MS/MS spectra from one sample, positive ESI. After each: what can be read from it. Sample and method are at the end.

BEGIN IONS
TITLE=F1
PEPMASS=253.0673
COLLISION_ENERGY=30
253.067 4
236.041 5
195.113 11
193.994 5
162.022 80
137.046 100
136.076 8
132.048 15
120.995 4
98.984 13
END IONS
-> Formula candidates: C8H17N2O3S2+ (score 0.90, explains 80%). The first would be C8H16N2O3S2 as [M+H]+. Assuming C8H17N2O3S2+: assigned ions: 236.041 C8H14NO3S2+, 193.994 C5H8NO3S2+, 162.022 C5H8NO3S+, 137.046 C5H13S2+, 136.076 C8H10NO+, 132.048 C5H10NOS+, 120.995 C3H5O3S+. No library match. The spectrum may be mixed. tR 1.7 min.

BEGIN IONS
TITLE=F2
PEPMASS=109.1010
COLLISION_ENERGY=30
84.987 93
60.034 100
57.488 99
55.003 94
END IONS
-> Tentative composition C8H13+. Possibly formed in the source. Much of the strong signal is not assigned to this ion. tR 1.6 min.

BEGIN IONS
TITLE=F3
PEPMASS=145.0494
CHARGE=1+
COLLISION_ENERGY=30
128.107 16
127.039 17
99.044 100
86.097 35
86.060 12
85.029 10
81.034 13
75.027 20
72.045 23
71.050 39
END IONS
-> Neutral losses: H2O to 127.039, CH2O2 to 99.044, CH2O2 + H2O to 81.034, C2H2O3 to 71.050. Fragments with one fitting formula: 127.039 C6H7O3+, 99.044 C5H7O2+, 85.029 C4H5O2+, 81.034 C5H5O+, 72.045 C3H6NO+, 71.050 C4H7O+. No formula scored well. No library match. tR 1.7 min.

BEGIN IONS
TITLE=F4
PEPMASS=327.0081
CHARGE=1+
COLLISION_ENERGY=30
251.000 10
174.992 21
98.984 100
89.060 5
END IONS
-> Tentative composition C9H19Cl3O4P+. tR 1.8 min.
Ranked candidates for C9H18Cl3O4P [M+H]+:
0.19 Tris(2-chloropropyl) phosphate, CC(Cl)COP(=O)(OCC(C)Cl)OCC(C)Cl
0.17 Tris(1-chloro-2-propyl)phosphate, CC(CCl)OP(=O)(OC(C)CCl)OC(C)CCl
0.06 bis(1-chloropropan-2-yl) 2-chloropropyl phosphate, CC(Cl)COP(=O)(OC(C)CCl)OC(C)CCl
0.04 1-chloropropan-2-yl bis(2-chloropropyl) phosphate, CC(Cl)COP(=O)(OCC(C)Cl)OC(C)CCl
0.04 Tris(3-chloropropyl) phosphate, O=P(OCCCCl)(OCCCCl)OCCCCl
0.50 not listed

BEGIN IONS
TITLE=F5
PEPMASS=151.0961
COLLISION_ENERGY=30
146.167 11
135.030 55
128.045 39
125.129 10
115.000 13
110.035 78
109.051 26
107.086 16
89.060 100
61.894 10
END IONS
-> [M+H]+ of C6H14O4, probably Triethylene glycol, OCCOCCOCCO. tR 1.6 min.

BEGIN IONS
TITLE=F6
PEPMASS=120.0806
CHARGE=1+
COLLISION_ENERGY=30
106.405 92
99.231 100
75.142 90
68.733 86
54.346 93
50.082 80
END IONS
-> Tentative composition C8H10N+. Possibly formed in the source. Much of the strong signal is not assigned to this ion. tR 1.6 min.

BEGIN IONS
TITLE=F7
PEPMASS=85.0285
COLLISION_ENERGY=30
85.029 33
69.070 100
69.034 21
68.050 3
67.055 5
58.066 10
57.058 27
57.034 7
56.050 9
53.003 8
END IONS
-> The ion is C4H5O2+. Possibly formed in the source. Much of the strong signal is not assigned to this ion. tR 1.6 min.

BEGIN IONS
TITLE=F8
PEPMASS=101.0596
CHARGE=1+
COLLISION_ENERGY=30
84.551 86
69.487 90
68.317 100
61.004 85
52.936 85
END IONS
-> Tentative composition C5H9O2+. This scan alone may not settle the call. Much of the strong signal is not assigned to this ion. The spectrum may be mixed. tR 1.7 min.

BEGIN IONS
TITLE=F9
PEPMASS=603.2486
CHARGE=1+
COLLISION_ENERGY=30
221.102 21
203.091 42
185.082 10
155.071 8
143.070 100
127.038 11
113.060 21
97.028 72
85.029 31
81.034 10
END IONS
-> Likely formula C24H42O17 ([M+H]+, ion C24H43O17+). tR 1.6 min.
Annotated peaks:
m/z 81.034 C5H5O+
m/z 85.029 C4H5O2+
m/z 97.028 C5H5O2+
m/z 113.060 C6H9O2+
m/z 127.038 C6H7O3+
m/z 143.070 C7H11O3+
m/z 155.071 C8H11O3+
m/z 203.091 C9H15O5+
m/z 221.102 C9H17O6+

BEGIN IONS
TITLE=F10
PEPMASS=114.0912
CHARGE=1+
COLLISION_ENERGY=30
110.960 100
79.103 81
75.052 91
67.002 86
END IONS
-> The ion is C6H12NO+. Much of the strong signal is not assigned to this ion. tR 1.6 min.

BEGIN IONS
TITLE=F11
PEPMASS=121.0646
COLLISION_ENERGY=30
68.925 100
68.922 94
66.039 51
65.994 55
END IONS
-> Tentative composition C8H9O+. Much of the strong signal is not assigned to this ion. tR 1.7 min.

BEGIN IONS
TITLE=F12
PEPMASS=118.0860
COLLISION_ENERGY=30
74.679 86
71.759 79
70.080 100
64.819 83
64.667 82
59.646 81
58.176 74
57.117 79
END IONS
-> Tentative composition C5H12NO2+. This scan alone may not settle the call. Much of the strong signal is not assigned to this ion. tR 1.6 min.

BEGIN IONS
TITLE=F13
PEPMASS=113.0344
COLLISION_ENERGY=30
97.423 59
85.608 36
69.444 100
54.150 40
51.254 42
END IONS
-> Tentative composition C4H5N2O2+. This scan alone may not settle the call. Much of the strong signal is not assigned to this ion. The spectrum may be mixed. tR 1.7 min.

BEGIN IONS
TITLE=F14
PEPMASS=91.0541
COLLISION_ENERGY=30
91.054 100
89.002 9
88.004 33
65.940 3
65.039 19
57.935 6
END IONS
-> Tentative composition C7H7+. This scan alone may not settle the call. The spectrum may be mixed. tR 1.8 min.

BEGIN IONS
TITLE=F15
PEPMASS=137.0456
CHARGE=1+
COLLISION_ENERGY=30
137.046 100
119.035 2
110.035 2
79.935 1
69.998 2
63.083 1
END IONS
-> The ion is C5H5N4O+. Possibly formed in the source. tR 1.6 min.

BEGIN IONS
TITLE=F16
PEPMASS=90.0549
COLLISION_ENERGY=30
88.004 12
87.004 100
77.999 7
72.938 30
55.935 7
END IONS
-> The ion is C3H8NO2+. Much of the strong signal is not assigned to this ion. tR 1.7 min.

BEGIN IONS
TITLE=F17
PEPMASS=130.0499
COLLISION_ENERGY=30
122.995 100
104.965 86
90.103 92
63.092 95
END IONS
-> Tentative composition C5H8NO3+. Much of the strong signal is not assigned to this ion. The spectrum may be mixed. tR 1.7 min.

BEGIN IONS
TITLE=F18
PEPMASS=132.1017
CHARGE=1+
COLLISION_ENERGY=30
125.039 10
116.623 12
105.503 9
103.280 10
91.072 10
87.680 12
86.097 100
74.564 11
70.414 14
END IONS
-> Likely formula C6H13NO2 ([M+H]+, ion C6H14NO2+). Class: Carboxylic acids and derivatives. tR 1.7 min.
Ranked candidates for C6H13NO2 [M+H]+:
0.27 Isoleucine, CCC(C)C(N)C(=O)O
0.05 Leucine, CC(C)CC(N)C(=O)O
0.68 not listed
Annotated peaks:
m/z 86.097 C5H12N+ loss of CH2O2

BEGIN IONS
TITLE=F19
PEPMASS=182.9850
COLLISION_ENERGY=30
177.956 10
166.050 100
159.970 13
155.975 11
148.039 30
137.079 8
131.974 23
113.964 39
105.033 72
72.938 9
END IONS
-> Reads as inorganic or metal-containing ion. This scan alone may not settle the call. The spectrum may be mixed. tR 1.7 min.

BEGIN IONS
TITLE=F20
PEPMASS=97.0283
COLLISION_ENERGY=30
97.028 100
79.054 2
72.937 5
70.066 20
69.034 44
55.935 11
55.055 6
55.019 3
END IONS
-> Neutral losses: CO to 69.034. Fragments with one fitting formula: 69.034 C4H5O+, 55.019 C3H3O+. No formula scored well. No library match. tR 1.6 min.

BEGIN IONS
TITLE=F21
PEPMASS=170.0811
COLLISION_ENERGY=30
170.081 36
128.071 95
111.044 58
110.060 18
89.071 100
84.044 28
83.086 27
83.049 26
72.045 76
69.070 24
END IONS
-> The ion is C8H12NO3+. tR 1.7 min.
Annotated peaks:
m/z 69.070 C5H9+
m/z 72.045 C3H6NO+ loss of C5H6O2
m/z 83.049 C5H7O+ loss of C3H5NO2
m/z 83.086 C6H11+ loss of C2HNO3
m/z 84.044 C4H6NO+ loss of C4H6O2
m/z 110.060 C6H8NO+ loss of C2H4O2
m/z 111.044 C6H7O2+ loss of C2H5NO
m/z 128.071 C6H10NO2+ loss of C2H2O
m/z 170.081 precursor

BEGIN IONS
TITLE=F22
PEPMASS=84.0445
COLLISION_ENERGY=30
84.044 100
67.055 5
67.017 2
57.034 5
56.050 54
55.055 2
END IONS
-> Likely formula C4H5NO ([M+H]+, ion C4H6NO+). This scan alone may not settle the call. The spectrum may be mixed. tR 1.7 min.
Annotated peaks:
m/z 56.050 C3H6N+ loss of CO
m/z 57.034 C3H5O+ loss of HCN
m/z 84.044 precursor

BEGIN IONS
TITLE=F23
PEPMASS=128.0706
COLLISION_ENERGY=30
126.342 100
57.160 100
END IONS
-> Tentative composition C6H10NO2+. This scan alone may not settle the call. Much of the strong signal is not assigned to this ion. The spectrum may be mixed. tR 1.7 min.

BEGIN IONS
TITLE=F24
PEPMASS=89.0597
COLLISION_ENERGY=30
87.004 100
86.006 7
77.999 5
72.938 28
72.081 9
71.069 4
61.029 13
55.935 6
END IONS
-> The ion is C4H9O2+. This scan alone may not settle the call. Much of the strong signal is not assigned to this ion. The spectrum may be mixed. tR 1.7 min.

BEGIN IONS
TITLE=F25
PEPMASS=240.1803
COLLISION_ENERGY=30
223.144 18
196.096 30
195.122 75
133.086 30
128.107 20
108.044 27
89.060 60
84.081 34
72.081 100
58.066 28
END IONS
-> The ion is C10H26NO5+. Class: Organooxygen compounds. This scan alone may not settle the call. tR 1.7 min.
Annotated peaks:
m/z 89.060 C4H9O2+
m/z 195.122 C8H19O5+ loss of C2H7N

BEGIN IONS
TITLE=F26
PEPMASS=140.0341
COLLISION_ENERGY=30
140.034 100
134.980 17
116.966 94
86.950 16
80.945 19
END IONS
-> Tentative composition C6H6NO3+. The spectrum may be mixed. tR 1.8 min.

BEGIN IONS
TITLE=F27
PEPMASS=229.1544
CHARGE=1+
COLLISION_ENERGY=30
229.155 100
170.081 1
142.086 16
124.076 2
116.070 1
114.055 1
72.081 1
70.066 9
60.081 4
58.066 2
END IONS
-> [M]+ of C11H21N2O3; best candidate, uncertain: Tmap, CC(C(=O)N1CCCC1C(=O)[O-])[N+](C)(C)C. Class: Carboxylic acids and derivatives. tR 1.6 min.
Ranked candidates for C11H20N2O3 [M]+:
0.70 Tmap, CC(C(=O)N1CCCC1C(=O)[O-])[N+](C)(C)C
0.30 not listed
Annotated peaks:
m/z 58.066 C3H8N+
m/z 60.081 C3H10N+
m/z 70.066 C4H8N+
m/z 72.081 C4H10N+
m/z 114.055 C5H8NO2+
m/z 116.070 C5H10NO2+
m/z 124.076 C7H10NO+
m/z 142.086 C7H12NO2+ loss of C4H9NO
m/z 170.081 C8H12NO3+ loss of C3H9N
m/z 229.155 precursor

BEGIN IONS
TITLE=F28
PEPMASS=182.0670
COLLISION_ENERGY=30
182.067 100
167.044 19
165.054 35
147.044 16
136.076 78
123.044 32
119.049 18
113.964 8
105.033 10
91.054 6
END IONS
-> Tentative composition C6H8N5O2+. This scan alone may not settle the call. The spectrum may be mixed. tR 1.7 min.

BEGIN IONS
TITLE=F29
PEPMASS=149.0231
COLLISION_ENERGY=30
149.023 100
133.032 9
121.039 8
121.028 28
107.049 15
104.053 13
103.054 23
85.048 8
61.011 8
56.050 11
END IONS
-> The ion is C8H5O3+. tR 1.7 min.

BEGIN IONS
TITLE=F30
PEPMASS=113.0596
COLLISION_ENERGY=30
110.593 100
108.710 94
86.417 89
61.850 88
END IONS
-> Tentative composition C6H9O2+. This scan alone may not settle the call. Much of the strong signal is not assigned to this ion. The spectrum may be mixed. tR 1.7 min.

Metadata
Instrument: Thermo Scientific Q Exactive Plus
